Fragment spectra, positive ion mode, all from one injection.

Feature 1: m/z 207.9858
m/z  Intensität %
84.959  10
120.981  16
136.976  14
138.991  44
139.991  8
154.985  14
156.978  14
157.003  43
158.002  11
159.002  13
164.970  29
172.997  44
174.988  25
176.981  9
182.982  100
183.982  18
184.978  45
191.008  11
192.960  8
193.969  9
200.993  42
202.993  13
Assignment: Likely inorganic or metal-containing ion. A better scan would help confirm this. Confidence 0.67. tR 0.2 min.

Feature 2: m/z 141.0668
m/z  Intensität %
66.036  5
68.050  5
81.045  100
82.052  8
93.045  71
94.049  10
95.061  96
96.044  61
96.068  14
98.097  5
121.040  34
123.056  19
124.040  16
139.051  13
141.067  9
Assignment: [M+H]+ of C6H8N2O2; best candidate, uncertain: imidazole propionate, O=C(O)CCc1c[nH]cn1. Class: Azoles. Confidence 0.65. tR 0.3 min.
Peaks:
  68.050 = C4H6N+ loss of C2H3NO2
  81.045 = C4H5N2+ loss of C2H4O2
  93.045 = C5H5N2+ loss of CH4O2
  95.061 = C5H7N2+ loss of CH2O2
  96.044 = C5H6NO+ loss of CH3NO
  123.056 = C6H7N2O+ loss of H2O
  124.040 = C6H6NO2+ loss of NH3
  141.067 = precursor
Ranked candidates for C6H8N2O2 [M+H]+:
  imidazole propionate, O=C(O)CCc1c[nH]cn1, p=0.65
  other, p=0.35

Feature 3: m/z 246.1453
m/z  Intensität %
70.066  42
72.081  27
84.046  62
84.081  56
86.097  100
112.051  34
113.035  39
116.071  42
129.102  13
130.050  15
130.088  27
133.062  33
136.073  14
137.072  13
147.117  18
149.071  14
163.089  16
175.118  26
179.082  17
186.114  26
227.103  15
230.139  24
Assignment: By mass alone: 130.088 C6H12NO2+, 130.050 C5H8NO3+, 116.071 C5H10NO2+, 86.097 C5H12N+, 84.081 C5H10N+, 84.046 C4H6NO+, 72.081 C4H10N+, 70.066 C4H8N+. Candidate ion formulas, none certain: C10H20N3O4+ 0.30. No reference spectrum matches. tR 0.4 min.

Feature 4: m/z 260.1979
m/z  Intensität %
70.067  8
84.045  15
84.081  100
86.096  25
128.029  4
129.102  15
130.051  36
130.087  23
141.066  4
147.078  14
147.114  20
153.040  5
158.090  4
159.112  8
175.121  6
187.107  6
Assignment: Likely H-Lys-Leu-OH, CC(C)CC(NC(=O)C(N)CCCCN)C(=O)O or a close isomer (C12H25N3O3, [M+H]+). Class: Carboxylic acids and derivatives. Confidence 0.70. tR 0.5 min.
Peaks:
  84.045 = C4H6NO+
  84.081 = C5H10N+
  86.096 = C5H12N+
  129.102 = C6H13N2O+
  130.051 = C5H8NO3+
  130.087 = C6H12NO2+
  141.066 = C6H9N2O2+
  147.078 = C5H11N2O3+
  147.114 = C6H15N2O2+
  159.112 = C7H15N2O2+

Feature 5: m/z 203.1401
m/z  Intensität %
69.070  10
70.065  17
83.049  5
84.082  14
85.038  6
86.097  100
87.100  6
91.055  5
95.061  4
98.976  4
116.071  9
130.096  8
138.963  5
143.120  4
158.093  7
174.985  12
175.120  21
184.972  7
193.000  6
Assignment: Ion C9H19N2O3+, likely [M+H]+ of C9H18N2O3; structure open. Class: Carboxylic acids and derivatives. Confidence 0.80. tR 0.7 min.
Peaks:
  69.070 = C5H9+
  70.065 = C4H8N+
  83.049 = C5H7O+
  84.082 = C5H10N+
  86.097 = C5H12N+
  91.055 = C7H7+
  95.061 = C5H7N2+
  116.071 = C5H10NO2+ loss of C4H9NO
Ranked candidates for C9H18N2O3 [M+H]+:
  H-ile-ala-oh, CCC(C)C(N)C(=O)NC(C)C(=O)O, p=0.15
  Leu-ala, CC(C)CC(N)C(=O)NC(C)C(=O)O, p=0.13
  Ala-Ile, CCC(C)C(NC(=O)C(C)N)C(=O)O, p=0.05
  other, p=0.67

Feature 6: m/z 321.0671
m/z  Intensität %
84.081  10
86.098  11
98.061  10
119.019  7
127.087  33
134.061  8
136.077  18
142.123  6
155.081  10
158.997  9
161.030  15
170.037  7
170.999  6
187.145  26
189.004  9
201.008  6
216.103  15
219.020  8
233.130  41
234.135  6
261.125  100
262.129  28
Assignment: By mass alone: 136.077 C8H10NO+, 86.098 C5H12N+, 84.081 C5H10N+. No confident formula. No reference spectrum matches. tR 0.8 min.

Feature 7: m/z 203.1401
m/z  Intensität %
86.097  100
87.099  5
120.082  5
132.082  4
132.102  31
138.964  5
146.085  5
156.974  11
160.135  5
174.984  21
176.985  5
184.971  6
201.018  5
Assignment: Tentatively Ala-Leu, CC(C)CC(NC(=O)C(C)N)C(=O)O or a related isomer (C9H18N2O3, [M+H]+). Class: Carboxylic acids and derivatives. Confidence 0.51. tR 1.2 min.
Peaks:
  86.097 = C5H12N+
  120.082 = C8H10N+ loss of CH9NO3
  132.082 = C9H10N+ loss of H9NO3
  132.102 = C6H14NO2+ loss of C3H5NO
Ranked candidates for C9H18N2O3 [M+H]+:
  Ala-Leu, CC(C)CC(NC(=O)C(C)N)C(=O)O, p=0.51
  Ala-Ile, CCC(C)C(NC(=O)C(C)N)C(=O)O, p=0.10
  other, p=0.39

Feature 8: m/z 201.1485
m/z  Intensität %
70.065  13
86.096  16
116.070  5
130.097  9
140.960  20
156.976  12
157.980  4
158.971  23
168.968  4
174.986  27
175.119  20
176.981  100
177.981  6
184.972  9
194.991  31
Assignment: By mass alone: 130.097 C5H12N3O+. No confident formula. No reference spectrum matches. tR 1.5 min.

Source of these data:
Species: Mus musculus
Mass spectrometer: maXis
Preparation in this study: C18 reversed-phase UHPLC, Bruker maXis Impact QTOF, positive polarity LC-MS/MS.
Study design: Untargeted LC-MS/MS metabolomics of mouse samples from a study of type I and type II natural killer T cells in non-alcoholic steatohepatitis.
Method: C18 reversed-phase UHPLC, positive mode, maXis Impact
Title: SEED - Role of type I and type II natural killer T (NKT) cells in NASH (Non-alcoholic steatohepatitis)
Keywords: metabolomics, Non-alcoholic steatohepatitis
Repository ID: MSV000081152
